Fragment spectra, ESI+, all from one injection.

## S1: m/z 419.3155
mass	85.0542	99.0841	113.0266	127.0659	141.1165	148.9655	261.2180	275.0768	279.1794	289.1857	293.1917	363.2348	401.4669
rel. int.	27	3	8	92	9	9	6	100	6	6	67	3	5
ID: Composition C26H43O4+; not identified further. A better scan would help confirm this. Some main peaks are unassigned, so the spectrum may be mixed. Elutes at 2246 s.

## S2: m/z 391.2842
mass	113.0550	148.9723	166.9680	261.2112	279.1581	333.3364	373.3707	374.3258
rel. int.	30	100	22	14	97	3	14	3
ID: Ion formula probably C24H39O4+. Some main peaks are unassigned, so the spectrum may be mixed. Elutes at 2250 s.

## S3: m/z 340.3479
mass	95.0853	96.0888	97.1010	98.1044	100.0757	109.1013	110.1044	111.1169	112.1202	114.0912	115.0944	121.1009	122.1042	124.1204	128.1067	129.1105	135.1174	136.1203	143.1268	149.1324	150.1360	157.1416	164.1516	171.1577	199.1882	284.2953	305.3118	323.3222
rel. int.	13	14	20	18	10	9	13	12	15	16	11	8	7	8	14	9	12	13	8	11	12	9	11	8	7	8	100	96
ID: Neutral losses: NH3 to 323.3222, H2O + NH3 to 305.3118. Fragments with one fitting formula: 135.1174 C10H15+, 121.1009 C9H13+, 114.0912 C6H12NO+, 111.1169 C8H15+, 109.1013 C8H13+, 100.0757 C5H10NO+, 97.1010 C7H13+, 95.0853 C7H11+. Formula: undetermined. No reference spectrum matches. Elutes at 2254 s.

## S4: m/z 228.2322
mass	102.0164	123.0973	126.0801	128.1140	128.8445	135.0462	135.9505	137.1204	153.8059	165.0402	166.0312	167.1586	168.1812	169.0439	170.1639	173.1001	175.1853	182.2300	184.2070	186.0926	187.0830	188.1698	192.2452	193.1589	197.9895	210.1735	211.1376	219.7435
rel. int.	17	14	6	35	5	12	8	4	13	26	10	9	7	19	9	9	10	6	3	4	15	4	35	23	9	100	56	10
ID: Ion formula probably C14H30NO+. Some main peaks are unassigned, so the spectrum may be mixed. Elutes at 2259 s.

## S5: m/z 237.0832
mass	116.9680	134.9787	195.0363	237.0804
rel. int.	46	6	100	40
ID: Reads as calcium adduct ion (CaC8H21O3S+). Elutes at 2259 s.

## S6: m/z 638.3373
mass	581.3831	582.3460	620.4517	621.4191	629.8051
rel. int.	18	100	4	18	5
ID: Ion formula probably C33H54NO7P2+. Another ion of the same compound would help confirm this. Elutes at 2264 s.
Peaks:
- 582.3460 = C31H54NO5P2+ (loss of C2O2)

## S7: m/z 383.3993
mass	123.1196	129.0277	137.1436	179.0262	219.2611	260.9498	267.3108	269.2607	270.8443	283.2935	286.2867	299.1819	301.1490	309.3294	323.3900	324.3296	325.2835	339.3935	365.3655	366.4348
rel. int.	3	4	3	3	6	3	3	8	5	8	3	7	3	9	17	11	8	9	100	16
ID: Ion formula probably C24H51N2O+. A better scan would help confirm this. Elutes at 2268 s.

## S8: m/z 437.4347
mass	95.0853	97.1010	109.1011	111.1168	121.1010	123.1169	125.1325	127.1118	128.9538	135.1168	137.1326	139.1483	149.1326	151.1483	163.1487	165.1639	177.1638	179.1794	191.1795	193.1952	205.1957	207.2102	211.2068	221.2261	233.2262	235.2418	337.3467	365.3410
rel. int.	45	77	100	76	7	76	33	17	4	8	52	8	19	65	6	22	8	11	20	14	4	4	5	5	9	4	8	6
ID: Likely formula C29H56O2 ([M+H]+, ion C29H57O2+). Elutes at 2269 s.
Peaks:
- 95.0853 = C7H11+
- 97.1010 = C7H13+
- 109.1011 = C8H13+
- 111.1168 = C8H15+
- 121.1010 = C9H13+
- 123.1169 = C9H15+
- 125.1325 = C9H17+
- 127.1118 = C8H15O+
- 135.1168 = C10H15+
- 137.1326 = C10H17+
- 139.1483 = C10H19+
- 149.1326 = C11H17+
- 151.1483 = C11H19+
- 163.1487 = C12H19+
- 165.1639 = C12H21+
- 177.1638 = C13H21+
- 179.1794 = C13H23+
- 191.1795 = C14H23+
- 193.1952 = C14H25+
- 205.1957 = C15H25+
- 207.2102 = C15H27+
- 211.2068 = C14H27O+
- 221.2261 = C16H29+
- 233.2262 = C17H29+
- 337.3467 = C23H45O+ (loss of C6H12O)
- 365.3410 = C24H45O2+ (loss of C5H12)

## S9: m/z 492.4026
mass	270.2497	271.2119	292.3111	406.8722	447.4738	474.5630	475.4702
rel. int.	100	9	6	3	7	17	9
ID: Ion formula probably C28H55NNaO4+. Another ion of the same compound would help confirm this. Some main peaks are unassigned, so the spectrum may be mixed. Elutes at 2276 s.

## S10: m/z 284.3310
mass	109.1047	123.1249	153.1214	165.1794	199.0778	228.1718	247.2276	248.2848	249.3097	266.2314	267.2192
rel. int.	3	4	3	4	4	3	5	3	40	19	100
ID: Ion formula probably C19H42N+. Some main peaks are unassigned, so the spectrum may be mixed. Elutes at 2293 s.

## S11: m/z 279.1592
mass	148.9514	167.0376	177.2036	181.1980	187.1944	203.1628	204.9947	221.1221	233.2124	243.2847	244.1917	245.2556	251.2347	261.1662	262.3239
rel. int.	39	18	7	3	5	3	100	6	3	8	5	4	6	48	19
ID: Composition C16H23O4+; not identified further. A better scan would help confirm this. Some main peaks are unassigned, so the spectrum may be mixed. Elutes at 2294 s.

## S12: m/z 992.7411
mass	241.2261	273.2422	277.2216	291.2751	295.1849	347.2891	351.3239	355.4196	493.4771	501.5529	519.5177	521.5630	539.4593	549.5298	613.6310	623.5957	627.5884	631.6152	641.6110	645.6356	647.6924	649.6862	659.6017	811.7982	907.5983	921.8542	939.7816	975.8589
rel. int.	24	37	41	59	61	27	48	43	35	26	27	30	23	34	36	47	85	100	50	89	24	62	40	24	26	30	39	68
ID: Ion formula probably C57H102NO12+. A better scan would help confirm this. Elutes at 2299 s.

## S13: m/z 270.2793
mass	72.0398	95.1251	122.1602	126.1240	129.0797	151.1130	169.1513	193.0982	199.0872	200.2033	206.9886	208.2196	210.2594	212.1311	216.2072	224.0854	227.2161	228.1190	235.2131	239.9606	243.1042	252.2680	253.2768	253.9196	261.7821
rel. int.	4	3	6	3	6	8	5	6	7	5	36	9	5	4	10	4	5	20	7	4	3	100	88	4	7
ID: Likely formula C17H35NO ([M+H]+, ion C17H36NO+). Elutes at 2300 s.
Peaks:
- 252.2680 = C17H34N+ (loss of H2O)

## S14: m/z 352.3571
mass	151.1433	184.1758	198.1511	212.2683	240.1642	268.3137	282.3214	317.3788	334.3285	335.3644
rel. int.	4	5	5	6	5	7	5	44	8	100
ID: Composition C23H46NO+; not identified further. A better scan would help confirm this. Some main peaks are unassigned, so the spectrum may be mixed. Elutes at 2303 s.

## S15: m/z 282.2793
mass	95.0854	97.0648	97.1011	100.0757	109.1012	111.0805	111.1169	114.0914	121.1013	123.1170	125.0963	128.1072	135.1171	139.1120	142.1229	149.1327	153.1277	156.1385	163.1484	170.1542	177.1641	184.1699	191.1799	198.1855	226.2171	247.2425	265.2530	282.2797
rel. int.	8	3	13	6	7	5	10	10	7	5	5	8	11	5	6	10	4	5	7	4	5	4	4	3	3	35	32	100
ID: A weak lead: FA 18:1 amide, C18H35NO, [M+H]+. Elutes at 2305 s.
Peaks:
- 95.0854 = C7H11+ (loss of C11H25NO)
- 97.0648 = C6H9O+ (loss of C12H27N)
- 97.1011 = C7H13+ (loss of C11H23NO)
- 100.0757 = C5H10NO+ (loss of C13H26)
- 109.1012 = C8H13+ (loss of C10H23NO)
- 111.0805 = C7H11O+ (loss of C11H25N)
- 111.1169 = C8H15+ (loss of C10H21NO)
- 114.0914 = C6H12NO+ (loss of C12H24)
- 121.1013 = C9H13+ (loss of C9H23NO)
- 123.1170 = C9H15+ (loss of C9H21NO)
- 125.0963 = C8H13O+ (loss of C10H23N)
- 128.1072 = C7H14NO+ (loss of C11H22)
- 135.1171 = C10H15+ (loss of C8H21NO)
- 139.1120 = C9H15O+ (loss of C9H21N)
- 142.1229 = C8H16NO+ (loss of C10H20)
- 149.1327 = C11H17+ (loss of C7H19NO)
- 153.1277 = C10H17O+ (loss of C8H19N)
- 156.1385 = C9H18NO+ (loss of C9H18)
- 170.1542 = C10H20NO+ (loss of C8H16)
- 184.1699 = C11H22NO+ (loss of C7H14)
- 198.1855 = C12H24NO+ (loss of C6H12)
- 226.2171 = C14H28NO+ (loss of C4H8)
- 247.2425 = C18H31+ (loss of H2O + NH3)
- 265.2530 = C18H33O+ (loss of NH3)
- 282.2797 = precursor

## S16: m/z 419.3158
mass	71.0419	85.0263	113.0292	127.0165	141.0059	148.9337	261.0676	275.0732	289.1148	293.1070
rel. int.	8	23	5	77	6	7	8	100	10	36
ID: Ion formula probably C26H43O4+. A better scan would help confirm this. Some main peaks are unassigned, so the spectrum may be mixed. Elutes at 2307 s.

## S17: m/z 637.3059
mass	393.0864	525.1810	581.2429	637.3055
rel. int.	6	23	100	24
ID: Neutral losses: C4H8 to 581.2429. Ranked ion formulas (unconfirmed): C29H49O15+ (95% of fragment height). Top candidate: [M+H]+ of C29H48O15. Assuming C29H49O15+: fragments: 581.2429 C25H41O15+, 525.1810 C21H33O15+, 393.0864 C11H21O15+. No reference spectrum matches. Elutes at 2311 s.

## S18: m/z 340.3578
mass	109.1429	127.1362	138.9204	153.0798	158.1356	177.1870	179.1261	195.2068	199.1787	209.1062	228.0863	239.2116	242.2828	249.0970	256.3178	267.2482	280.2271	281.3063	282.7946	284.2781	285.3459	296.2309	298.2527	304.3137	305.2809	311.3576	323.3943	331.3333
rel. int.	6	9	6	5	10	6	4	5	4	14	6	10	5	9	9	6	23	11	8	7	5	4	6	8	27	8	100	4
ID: Ion formula probably C22H46NO+. A better scan would help confirm this. Some main peaks are unassigned, so the spectrum may be mixed. Elutes at 2321 s.

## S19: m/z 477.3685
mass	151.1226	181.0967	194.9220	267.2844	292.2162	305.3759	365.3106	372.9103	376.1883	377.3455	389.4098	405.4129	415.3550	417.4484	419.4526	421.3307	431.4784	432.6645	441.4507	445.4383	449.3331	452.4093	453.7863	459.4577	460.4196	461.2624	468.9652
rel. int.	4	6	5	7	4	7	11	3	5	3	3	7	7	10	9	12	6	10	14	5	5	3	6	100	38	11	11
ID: Ion formula probably C28H49N2O4+. A better scan would help confirm this. Some main peaks are unassigned, so the spectrum may be mixed. Elutes at 2327 s.

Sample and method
Source: Homo sapiens
MS platform: LTQ Orbitrap Velos
Treatment: icMERS-CoV infection
Method: lipidomics, positive mode
Time: 18 hours
Material: Calu-3 2B4 cells
Dataset: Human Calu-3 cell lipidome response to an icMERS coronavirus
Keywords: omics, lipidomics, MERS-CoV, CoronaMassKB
